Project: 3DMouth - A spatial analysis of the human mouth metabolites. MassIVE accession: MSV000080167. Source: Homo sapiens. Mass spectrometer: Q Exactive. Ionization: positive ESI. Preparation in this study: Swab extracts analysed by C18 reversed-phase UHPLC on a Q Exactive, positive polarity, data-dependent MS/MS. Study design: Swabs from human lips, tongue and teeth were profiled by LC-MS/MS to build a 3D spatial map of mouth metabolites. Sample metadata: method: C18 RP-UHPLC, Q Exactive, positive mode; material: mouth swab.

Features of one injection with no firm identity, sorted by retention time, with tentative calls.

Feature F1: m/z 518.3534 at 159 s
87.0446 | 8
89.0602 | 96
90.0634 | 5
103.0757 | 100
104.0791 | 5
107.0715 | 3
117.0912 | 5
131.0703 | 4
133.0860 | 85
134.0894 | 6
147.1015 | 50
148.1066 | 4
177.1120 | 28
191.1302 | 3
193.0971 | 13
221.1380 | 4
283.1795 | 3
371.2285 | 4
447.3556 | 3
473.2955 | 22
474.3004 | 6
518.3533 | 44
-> Ion formula probably C23H52NO11+. The call may need more than this one scan. (p = 0.63).
Peak formulas, by exact mass: 518.3533 C23H52NO11+ precursor | 473.2955 C21H45O11+ (loss of C2H7N) | 371.2285 C16H35O9+ | 221.1380 C10H21O5+ | 177.1120 C8H17O4+ | 147.1015 C7H15O3+ | 133.0860 C6H13O3+ | 131.0703 C6H11O3+ | 117.0912 C6H13O2+ | 103.0757 C5H11O2+ | 89.0602 C4H9O2+ | 87.0446 C4H7O2+
Structure candidates for C23H48O11 [M+NH4]+, most likely first: CCOCCOCCOCCOCCOCCOCCOCCOCCOCCOCCOC: 0.05 | COCCOCCOCCOCCCOCCOCCOCCOCCOCCOCCOC (in silico): 0.05 | none of these: 0.90

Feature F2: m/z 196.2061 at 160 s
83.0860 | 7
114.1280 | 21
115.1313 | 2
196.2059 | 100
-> [M+H]+ of C13H25N, probably N,N-Dicyclohexylmethylamine, CN(C1CCCCC1)C1CCCCC1. Likely class: Organonitrogen compounds. (p = 0.88).
Peak formulas, by exact mass: 196.2059 C13H26N+ precursor | 114.1280 C7H16N+ (piece *N(C)C1CCCCC1) | 83.0860 C6H11+ (piece *C1CCCCC1)
Structure candidates for C13H25N [M+H]+, most likely first: N,N-Dicyclohexylmethylamine, CN(C1CCCCC1)C1CCCCC1: 0.88 | N-hept-6-enylcyclohexanamine, C=CCCCCCNC1CCCCC1: 0.05 | none of these: 0.07

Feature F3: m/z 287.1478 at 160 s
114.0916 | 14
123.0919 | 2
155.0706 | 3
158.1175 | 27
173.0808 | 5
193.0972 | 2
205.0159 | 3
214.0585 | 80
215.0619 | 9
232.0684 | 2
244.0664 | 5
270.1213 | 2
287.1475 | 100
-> Ion formula probably C13H20N4NaO2+. Another ion of the same compound would help confirm this. (p = 0.74).
Peak formulas, by exact mass: 287.1475 C13H20N4NaO2+ precursor | 214.0585 C9H9N3NaO2+ (loss of C4H11N) | 158.1175 C8H16NO2+ | 114.0916 C6H12NO+

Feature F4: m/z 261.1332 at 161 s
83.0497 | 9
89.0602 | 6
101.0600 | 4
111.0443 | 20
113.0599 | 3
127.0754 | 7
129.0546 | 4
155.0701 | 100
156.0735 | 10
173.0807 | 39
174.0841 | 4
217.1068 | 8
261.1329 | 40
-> Reads as magnesium adduct ion (MgC12H19N3O2+). (p = 0.65)

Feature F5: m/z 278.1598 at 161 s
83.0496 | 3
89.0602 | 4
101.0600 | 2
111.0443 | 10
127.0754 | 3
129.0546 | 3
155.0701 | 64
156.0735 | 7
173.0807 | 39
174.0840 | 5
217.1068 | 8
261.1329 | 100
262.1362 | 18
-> Tentatively 1,4,7,10-tetraoxacyclohexadecane-11,16-dione, O=C1CCCCC(=O)OCCOCCOCCO1 (C12H20O6, [M+NH4]+). (p = 0.61).
Peak formulas, by exact mass: 261.1329 C12H21O6+ (loss of NH3) | 217.1068 C10H17O5+ (loss of C2H7NO) | 111.0443 C6H7O2+ | 89.0602 C4H9O2+
Structure candidates for C12H20O6 [M+NH4]+, most likely first: 1,4,7,10-tetraoxacyclohexadecane-11,16-dione, O=C1CCCCC(=O)OCCOCCOCCO1: 0.61 | none of these: 0.39

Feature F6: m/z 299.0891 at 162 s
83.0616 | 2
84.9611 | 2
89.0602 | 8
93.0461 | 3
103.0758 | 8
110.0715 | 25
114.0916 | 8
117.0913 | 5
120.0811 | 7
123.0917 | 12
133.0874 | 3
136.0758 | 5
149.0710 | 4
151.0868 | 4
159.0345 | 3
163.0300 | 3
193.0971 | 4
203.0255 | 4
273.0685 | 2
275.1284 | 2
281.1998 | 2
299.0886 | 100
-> Low-mass fragments fit 123.0917 C7H11N2+, 120.0811 C8H10N+, 110.0715 C5H8N3+, 103.0758 C5H11O2+, 89.0602 C4H9O2+. Often a marker: 120.0811 (phenylalanine immonium), 110.0715 (histidine immonium), 89.0602 (polyethylene glycol unit); isomers are possible.

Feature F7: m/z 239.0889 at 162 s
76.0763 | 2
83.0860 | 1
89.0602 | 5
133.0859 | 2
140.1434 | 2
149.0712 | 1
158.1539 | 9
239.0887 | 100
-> Low-mass fragments fit 89.0602 C4H9O2+, 83.0860 C6H11+, 76.0763 C3H10NO+. Often a marker: 89.0602 (polyethylene glycol unit); isomers are possible.

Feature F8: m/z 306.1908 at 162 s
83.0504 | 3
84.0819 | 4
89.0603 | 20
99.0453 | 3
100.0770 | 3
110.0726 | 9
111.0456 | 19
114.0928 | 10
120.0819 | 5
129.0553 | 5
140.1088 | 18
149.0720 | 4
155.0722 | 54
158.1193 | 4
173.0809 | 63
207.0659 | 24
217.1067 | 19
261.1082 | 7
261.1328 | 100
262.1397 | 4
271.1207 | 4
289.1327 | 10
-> Ion formula probably C14H28NO6+. A better scan would help confirm this. (p = 0.68).
Peak formulas, by exact mass: 261.1328 C12H21O6+ (loss of C2H7N) | 217.1067 C10H17O5+ (loss of C4H11NO) | 129.0553 C6H9O3+ | 89.0603 C4H9O2+

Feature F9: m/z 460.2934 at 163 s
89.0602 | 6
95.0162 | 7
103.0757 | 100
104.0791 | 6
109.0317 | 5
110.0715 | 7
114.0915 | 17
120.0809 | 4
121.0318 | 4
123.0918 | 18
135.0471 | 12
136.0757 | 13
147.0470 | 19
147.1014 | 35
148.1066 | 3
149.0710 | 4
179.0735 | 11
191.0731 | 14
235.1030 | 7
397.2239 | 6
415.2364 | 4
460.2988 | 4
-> Low-mass fragments fit 123.0918 C7H11N2+, 110.0715 C5H8N3+, 103.0757 C5H11O2+, 89.0602 C4H9O2+.

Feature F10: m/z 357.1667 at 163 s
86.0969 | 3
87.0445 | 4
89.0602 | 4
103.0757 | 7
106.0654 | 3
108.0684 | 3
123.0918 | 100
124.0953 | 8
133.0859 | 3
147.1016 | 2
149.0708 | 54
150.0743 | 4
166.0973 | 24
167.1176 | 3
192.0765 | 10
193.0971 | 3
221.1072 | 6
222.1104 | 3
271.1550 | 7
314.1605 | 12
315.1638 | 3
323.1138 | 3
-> Ion formula probably C17H21N6O3+. (p = 0.53).
Peak formulas, by exact mass: 314.1605 C16H20N5O2+ (loss of HNCO) | 271.1550 C15H19N4O+ (loss of C2H2N2O2) | 221.1072 C15H13N2+ | 192.0765 C9H10N3O2+ | 166.0973 C8H12N3O+ | 149.0708 C8H9N2O+ | 123.0918 C7H11N2+ | 103.0757 C5H11O2+

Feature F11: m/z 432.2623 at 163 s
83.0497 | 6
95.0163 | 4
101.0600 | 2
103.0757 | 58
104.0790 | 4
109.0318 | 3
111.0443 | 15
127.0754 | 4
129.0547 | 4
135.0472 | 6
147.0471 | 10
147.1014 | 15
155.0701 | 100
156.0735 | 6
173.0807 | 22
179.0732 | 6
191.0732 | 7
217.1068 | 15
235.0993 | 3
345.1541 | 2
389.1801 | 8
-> Low-mass fragments fit 103.0757 C5H11O2+, 83.0497 C5H7O+.

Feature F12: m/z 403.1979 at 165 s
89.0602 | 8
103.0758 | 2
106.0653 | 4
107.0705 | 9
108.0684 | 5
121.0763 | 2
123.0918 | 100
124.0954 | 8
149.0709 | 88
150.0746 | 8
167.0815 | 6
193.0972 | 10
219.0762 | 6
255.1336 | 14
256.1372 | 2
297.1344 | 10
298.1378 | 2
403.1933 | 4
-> Low-mass fragments fit 123.0918 C7H11N2+, 107.0705 C4H11O3+, 89.0602 C4H9O2+. Candidate ion formulas, none certain: C20H27N4O5+ (score 0.36, explains 88%).

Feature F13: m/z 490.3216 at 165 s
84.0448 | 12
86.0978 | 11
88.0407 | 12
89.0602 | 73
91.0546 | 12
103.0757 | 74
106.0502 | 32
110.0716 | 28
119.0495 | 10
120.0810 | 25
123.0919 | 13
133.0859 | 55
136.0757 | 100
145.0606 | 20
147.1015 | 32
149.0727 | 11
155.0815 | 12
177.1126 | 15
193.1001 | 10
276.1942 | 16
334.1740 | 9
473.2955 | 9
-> Ion formula probably C21H48NO11+. (p = 0.75).
Peak formulas, by exact mass: 473.2955 C21H45O11+ (loss of NH3) | 177.1126 C8H17O4+ | 147.1015 C7H15O3+ | 133.0859 C6H13O3+ | 119.0495 C8H7O+ | 103.0757 C5H11O2+ | 91.0546 C7H7+ | 89.0602 C4H9O2+

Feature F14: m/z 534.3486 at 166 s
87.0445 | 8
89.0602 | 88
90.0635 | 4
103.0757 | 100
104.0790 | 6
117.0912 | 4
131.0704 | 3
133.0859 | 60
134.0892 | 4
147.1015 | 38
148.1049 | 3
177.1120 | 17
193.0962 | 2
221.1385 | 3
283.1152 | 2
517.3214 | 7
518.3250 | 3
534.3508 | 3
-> [M+NH4]+ of C23H48O12, probably COCCOCCOCCOCCOCCOCCOCCOCCOCCOCCOCCO. Likely class: Organooxygen compounds. (p = 0.77).
Peak formulas, by exact mass: 534.3508 C23H52NO12+ precursor | 517.3214 C23H49O12+ (loss of NH3) | 177.1120 C8H17O4+ | 147.1015 C7H15O3+ (piece *CCOCCOCCOC) | 133.0859 C6H13O3+ | 117.0912 C6H13O2+ | 103.0757 C5H11O2+ (piece *CCOCCOC) | 89.0602 C4H9O2+ | 87.0445 C4H7O2+
Structure candidates for C23H48O12 [M+NH4]+, most likely first: COCCOCCOCCOCCOCCOCCOCCOCCOCCOCCOCCO: 0.77 | none of these: 0.23

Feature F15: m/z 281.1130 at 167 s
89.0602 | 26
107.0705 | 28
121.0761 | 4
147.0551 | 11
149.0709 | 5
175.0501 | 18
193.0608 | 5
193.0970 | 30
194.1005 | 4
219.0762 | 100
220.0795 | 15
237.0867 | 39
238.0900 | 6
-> Candidate ion formulas, none certain: C13H17N2O5+ (score 0.85, explains 80%). Top candidate: [M+H]+ of C13H16N2O5. Assuming C13H17N2O5+: fragments: 237.0867 C11H13N2O4+, 219.0762 C11H11N2O3+, 193.0970 C10H13N2O2+, 193.0608 C9H9N2O3+, 175.0501 C9H7N2O2+, 149.0709 C8H9N2O+, 147.0551 C8H7N2O+, 107.0705 C4H11O3+, 89.0602 C4H9O2+.

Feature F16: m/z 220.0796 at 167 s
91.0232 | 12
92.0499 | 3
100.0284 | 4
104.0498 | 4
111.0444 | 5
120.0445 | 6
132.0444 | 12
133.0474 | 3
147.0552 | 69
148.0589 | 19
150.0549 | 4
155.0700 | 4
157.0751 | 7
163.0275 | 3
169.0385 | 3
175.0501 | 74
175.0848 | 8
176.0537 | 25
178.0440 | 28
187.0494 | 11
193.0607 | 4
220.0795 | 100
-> Composition C11H11N2O3+; not identified further. The selected precursor is its M+1 isotope peak. (p = 0.96)

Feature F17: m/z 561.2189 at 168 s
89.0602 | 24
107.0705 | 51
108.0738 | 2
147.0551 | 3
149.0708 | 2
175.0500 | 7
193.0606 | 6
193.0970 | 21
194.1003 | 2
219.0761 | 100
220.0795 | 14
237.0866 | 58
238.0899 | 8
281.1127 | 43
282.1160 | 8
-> Low-mass fragments fit 107.0705 C4H11O3+, 89.0602 C4H9O2+. Often a marker: 89.0602 (polyethylene glycol unit); isomers are possible.

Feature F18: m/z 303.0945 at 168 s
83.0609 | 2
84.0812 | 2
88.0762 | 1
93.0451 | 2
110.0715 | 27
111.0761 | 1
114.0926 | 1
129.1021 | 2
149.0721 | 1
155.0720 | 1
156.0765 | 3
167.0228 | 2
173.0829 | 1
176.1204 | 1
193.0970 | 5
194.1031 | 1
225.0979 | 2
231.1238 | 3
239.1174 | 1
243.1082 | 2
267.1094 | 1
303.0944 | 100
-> Low-mass fragments fit 156.0765 C6H10N3O2+, 110.0715 C5H8N3+, 93.0451 C5H5N2+, 84.0812 C5H10N+, 83.0609 C4H7N2+. Often a marker: 110.0715 (histidine immonium); isomers are possible.

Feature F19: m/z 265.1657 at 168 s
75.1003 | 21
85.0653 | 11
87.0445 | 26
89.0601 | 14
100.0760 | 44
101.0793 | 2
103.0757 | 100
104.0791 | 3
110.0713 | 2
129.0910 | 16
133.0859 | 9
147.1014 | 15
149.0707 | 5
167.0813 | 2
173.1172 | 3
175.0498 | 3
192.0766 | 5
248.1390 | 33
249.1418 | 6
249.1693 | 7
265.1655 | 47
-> Ion formula probably C13H21N4O2+. A better scan would help confirm this. (p = 0.74).
Peak formulas, by exact mass: 265.1655 C13H21N4O2+ precursor | 248.1390 C13H18N3O2+ (loss of NH3) | 192.0766 C9H10N3O2+ (loss of C4H11N) | 149.0707 C8H9N2O+ | 129.0910 C7H13O2+ | 103.0757 C5H11O2+ | 100.0760 C5H10NO+ | 87.0445 C4H7O2+ | 85.0653 C5H9O+

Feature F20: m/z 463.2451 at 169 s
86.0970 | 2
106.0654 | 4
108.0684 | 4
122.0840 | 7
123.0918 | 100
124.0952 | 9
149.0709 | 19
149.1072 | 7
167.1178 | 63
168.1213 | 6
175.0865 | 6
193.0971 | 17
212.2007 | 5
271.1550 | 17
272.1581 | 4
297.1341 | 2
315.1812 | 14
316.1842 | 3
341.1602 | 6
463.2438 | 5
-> Ion C25H31N6O3+, likely [M+H]+ of C25H30N6O3; structure open. Likely class: Benzene and substituted derivatives. (p = 0.87).
Peak formulas, by exact mass: 463.2438 C25H31N6O3+ precursor | 341.1602 C18H21N4O3+ | 315.1812 C17H23N4O2+ | 271.1550 C15H19N4O+ | 193.0971 C10H13N2O2+ | 175.0865 C10H11N2O+ | 167.1178 C9H15N2O+ | 149.1072 C9H13N2+ | 149.0709 C8H9N2O+ | 123.0918 C7H11N2+ | 106.0654 C7H8N+

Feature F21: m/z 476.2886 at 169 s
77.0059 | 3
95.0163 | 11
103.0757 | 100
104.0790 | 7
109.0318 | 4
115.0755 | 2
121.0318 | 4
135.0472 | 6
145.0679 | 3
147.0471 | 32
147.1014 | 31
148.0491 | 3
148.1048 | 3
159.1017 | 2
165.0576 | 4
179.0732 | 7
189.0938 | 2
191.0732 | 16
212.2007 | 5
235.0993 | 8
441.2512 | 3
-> Ion formula probably C20H46NO9S+. (p = 0.69).
Peak formulas, by exact mass: 212.2007 C13H26NO+ | 147.1014 C7H15O3+ | 147.0471 C6H11O2S+ | 135.0472 C5H11O2S+ | 103.0757 C5H11O2+ | 95.0163 C2H7O2S+

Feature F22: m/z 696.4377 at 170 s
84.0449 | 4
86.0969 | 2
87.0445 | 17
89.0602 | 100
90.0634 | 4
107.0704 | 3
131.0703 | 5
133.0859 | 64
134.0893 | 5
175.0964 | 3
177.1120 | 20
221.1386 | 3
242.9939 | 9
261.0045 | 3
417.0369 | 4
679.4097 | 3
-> [M+NH4]+ of C30H62O16, probably HO-PEG15-OH, OCCOCCOCCOCCOCCOCCOCCOCCOCCOCCOCCOCCOCCOCCOCCO. Likely class: Organooxygen compounds. (p = 0.88).
Peak formulas, by exact mass: 177.1120 C8H17O4+ (piece *CCOCCOCCOCCO) | 133.0859 C6H13O3+ (piece *CCOCCOCCO) | 131.0703 C6H11O3+ | 89.0602 C4H9O2+ (piece *CCOCCO) | 87.0445 C4H7O2+
Structure candidates for C30H62O16 [M+NH4]+, most likely first: HO-PEG15-OH, OCCOCCOCCOCCOCCOCCOCCOCCOCCOCCOCCOCCOCCOCCOCCO: 0.88 | none of these: 0.12
